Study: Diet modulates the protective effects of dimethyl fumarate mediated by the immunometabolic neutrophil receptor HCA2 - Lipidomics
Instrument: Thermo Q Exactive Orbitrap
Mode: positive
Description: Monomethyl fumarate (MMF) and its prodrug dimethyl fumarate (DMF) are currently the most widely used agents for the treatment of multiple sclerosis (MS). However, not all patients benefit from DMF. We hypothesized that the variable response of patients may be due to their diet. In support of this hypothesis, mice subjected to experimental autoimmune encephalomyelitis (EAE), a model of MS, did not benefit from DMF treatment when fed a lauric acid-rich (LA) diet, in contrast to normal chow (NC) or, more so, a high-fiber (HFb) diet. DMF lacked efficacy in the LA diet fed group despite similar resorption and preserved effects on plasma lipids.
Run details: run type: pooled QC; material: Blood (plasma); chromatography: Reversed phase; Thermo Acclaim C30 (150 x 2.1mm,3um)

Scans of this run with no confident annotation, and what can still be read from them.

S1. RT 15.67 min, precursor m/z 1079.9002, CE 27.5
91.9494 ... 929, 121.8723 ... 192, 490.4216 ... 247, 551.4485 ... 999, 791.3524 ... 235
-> Best ion formula, uncertain: C70H120NaO6+. This ion alone may not settle the call. Much of the strong signal is not assigned to this ion.

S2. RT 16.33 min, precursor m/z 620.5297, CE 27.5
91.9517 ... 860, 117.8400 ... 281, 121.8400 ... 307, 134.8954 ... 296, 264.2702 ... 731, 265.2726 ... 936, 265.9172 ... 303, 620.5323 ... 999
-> Reads as inorganic or metal-containing ion. (p = 0.65)

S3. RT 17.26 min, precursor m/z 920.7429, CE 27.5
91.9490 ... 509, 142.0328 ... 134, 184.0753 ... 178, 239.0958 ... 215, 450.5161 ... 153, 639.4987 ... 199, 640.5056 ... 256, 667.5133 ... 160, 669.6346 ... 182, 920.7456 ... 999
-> Reads as siloxane background ion. This scan alone may not settle the call. (p = 0.93)

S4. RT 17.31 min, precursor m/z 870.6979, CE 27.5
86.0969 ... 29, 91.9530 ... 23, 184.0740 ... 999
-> [M+H]+ of PC 42:2, C50H96NO8P. This scan alone may not settle the call. (p = 0.92).
Assigned peaks: 184.0740 C5H15NO4P+

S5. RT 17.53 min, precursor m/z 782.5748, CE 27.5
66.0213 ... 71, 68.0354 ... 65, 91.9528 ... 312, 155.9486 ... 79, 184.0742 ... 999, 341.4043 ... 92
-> Ion C44H81NO8P+, likely [M+H]+ of C44H80NO8P; structure open. This scan alone may not settle the call. (p = 0.79).
Assigned peaks: 184.0742 C5H15NO4P+

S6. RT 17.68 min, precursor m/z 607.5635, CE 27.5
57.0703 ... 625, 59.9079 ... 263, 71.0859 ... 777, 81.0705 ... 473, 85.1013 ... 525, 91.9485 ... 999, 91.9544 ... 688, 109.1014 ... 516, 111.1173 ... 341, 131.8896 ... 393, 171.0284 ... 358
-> Best ion formula, uncertain: C39H75O4+. (p = 0.59).
Assigned peaks: 57.0703 C4H9+; 71.0859 C5H11+; 81.0705 C6H9+; 85.1013 C6H13+; 109.1014 C8H13+; 111.1173 C8H15+

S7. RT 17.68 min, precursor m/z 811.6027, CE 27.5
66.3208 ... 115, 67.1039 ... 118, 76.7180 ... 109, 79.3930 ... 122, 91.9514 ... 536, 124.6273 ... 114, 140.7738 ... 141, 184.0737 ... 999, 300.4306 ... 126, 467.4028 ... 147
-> Composition C46H85NO8P+; not identified further. What was isolated is the M+1 isotope of that ion.

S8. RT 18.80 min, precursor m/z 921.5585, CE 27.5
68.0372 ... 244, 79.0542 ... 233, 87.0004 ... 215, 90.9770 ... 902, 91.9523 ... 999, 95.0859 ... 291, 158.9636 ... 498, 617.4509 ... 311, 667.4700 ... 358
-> Fragments with one fitting formula: 95.0859 C7H11+, 79.0542 C6H7+. The spectrum may be mixed.

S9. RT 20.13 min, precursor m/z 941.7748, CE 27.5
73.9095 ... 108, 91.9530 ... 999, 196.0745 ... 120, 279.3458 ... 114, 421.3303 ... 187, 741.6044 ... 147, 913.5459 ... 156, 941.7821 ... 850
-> Composition C57H106NaO8+; not identified further. This ion alone may not settle the call. Much of the strong signal is not assigned to this ion. The spectrum may be mixed.

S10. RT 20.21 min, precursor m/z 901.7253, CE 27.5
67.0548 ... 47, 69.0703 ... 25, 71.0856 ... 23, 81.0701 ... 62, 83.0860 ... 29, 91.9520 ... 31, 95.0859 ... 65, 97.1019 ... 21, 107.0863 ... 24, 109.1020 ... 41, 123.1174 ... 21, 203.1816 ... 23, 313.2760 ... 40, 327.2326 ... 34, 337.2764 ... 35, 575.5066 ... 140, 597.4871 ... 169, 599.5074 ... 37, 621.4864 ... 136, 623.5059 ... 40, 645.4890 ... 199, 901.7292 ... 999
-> Best ion formula, uncertain: C57H98NaO6+.
Assigned peaks: 67.0548 C5H7+; 69.0703 C5H9+; 71.0856 C5H11+; 81.0701 C6H9+; 83.0860 C6H11+; 95.0859 C7H11+; 97.1019 C7H13+; 107.0863 C8H11+; 109.1020 C8H13+; 123.1174 C9H15+; 203.1816 C15H23+; 313.2760 C19H37O3+; 337.2764 C21H37O3+; 645.4890 C41H66NaO4+; 901.7292 C57H98NaO6+ (precursor)

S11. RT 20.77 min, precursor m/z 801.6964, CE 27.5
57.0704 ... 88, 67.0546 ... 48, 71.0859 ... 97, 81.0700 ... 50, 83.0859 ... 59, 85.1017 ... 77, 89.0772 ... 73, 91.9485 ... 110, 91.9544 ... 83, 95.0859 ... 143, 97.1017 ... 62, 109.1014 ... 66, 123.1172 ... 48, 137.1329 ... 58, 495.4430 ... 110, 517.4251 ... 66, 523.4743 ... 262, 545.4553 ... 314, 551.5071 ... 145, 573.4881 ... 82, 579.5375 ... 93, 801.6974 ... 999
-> Best ion formula, uncertain: C49H94NaO6+.
Assigned peaks: 57.0704 C4H9+; 67.0546 C5H7+; 71.0859 C5H11+; 81.0700 C6H9+; 83.0859 C6H11+; 85.1017 C6H13+; 95.0859 C7H11+; 97.1017 C7H13+; 109.1014 C8H13+; 123.1172 C9H15+; 137.1329 C10H17+; 517.4251 C31H58NaO4+; 545.4553 C33H62NaO4+; 573.4881 C35H66NaO4+; 801.6974 C49H94NaO6+ (precursor)

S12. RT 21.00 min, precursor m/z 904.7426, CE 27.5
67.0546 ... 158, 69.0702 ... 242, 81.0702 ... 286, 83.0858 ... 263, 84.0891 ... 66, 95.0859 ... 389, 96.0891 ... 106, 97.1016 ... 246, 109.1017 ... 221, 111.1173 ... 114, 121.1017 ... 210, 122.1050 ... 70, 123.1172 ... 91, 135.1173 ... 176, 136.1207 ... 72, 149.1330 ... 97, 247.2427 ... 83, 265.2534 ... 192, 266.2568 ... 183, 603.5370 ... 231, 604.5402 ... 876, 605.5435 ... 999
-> Best ion formula, uncertain: C57H100NaO6+. What was isolated is the M+1 isotope of that ion. (p = 0.73) The spectrum may be mixed.

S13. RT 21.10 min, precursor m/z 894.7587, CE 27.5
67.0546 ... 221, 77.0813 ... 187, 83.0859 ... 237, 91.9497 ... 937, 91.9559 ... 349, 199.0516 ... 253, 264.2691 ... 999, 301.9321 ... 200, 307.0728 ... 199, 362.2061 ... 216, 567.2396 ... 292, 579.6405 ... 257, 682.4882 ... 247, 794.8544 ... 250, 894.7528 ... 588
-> Best ion formula, uncertain: C55H101NNaO6+. This ion alone may not settle the call.

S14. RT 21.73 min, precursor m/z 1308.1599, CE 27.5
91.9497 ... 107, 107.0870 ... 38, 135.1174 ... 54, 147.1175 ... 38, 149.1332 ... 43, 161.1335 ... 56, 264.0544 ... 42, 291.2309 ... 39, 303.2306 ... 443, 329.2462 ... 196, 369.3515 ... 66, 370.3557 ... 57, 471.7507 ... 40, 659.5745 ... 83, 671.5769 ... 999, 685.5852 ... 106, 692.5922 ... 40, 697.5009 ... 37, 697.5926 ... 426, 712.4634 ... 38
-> Fragments with one fitting formula: 161.1335 C12H17+, 135.1174 C10H15+.

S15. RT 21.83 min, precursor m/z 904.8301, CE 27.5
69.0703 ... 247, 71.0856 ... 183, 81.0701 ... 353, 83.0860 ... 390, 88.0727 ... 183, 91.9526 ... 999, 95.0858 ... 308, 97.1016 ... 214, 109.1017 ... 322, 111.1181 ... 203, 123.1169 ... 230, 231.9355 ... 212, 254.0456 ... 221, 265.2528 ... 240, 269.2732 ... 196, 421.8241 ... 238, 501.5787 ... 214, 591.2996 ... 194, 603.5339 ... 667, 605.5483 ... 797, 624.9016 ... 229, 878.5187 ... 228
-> Composition C57H110NO6+; not identified further. Likely class: Glycerolipids. (p = 1.00).
Assigned peaks: 69.0703 C5H9+; 71.0856 C5H11+; 81.0701 C6H9+; 83.0860 C6H11+; 95.0858 C7H11+; 97.1016 C7H13+; 109.1017 C8H13+; 111.1181 C8H15+; 123.1169 C9H15+; 265.2528 C18H33O+; 603.5339 C39H71O4+; 605.5483 C39H73O4+

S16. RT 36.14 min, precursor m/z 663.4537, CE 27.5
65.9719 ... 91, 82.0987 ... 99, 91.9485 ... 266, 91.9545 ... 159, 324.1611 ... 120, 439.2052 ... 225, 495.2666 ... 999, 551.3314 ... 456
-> [M+H]+ of C42H63O4P; probably Tris(2,4-di-tert-butylphenyl)phosphate, CC(C)(C)c1ccc(OP(=O)(Oc2ccc(C(C)(C)C)cc2C(C)(C)C)Oc2ccc(C(C)(C)C)cc2C(C)(C)C)c(C(C)(C)C)c1 or a near isomer. (p = 0.82).
Assigned peaks: 439.2052 C26H32O4P+; 495.2666 C30H40O4P+ (C12H24 lost); 551.3314 C34H48O4P+ (C8H16 lost)
Structure candidates for C42H63O4P [M+H]+, most likely first: Tris(2,4-di-tert-butylphenyl)phosphate, CC(C)(C)c1ccc(OP(=O)(Oc2ccc(C(C)(C)C)cc2C(C)(C)C)Oc2ccc(C(C)(C)C)cc2C(C)(C)C)c(C(C)(C)C)c1, p=0.34; tris(3,5-ditert-butylphenyl) phosphate, CC(C)(C)c1cc(OP(=O)(Oc2cc(C(C)(C)C)cc(C(C)(C)C)c2)Oc2cc(C(C)(C)C)cc(C(C)(C)C)c2)cc(C(C)(C)C)c1, p=0.07; none of these, p=0.59
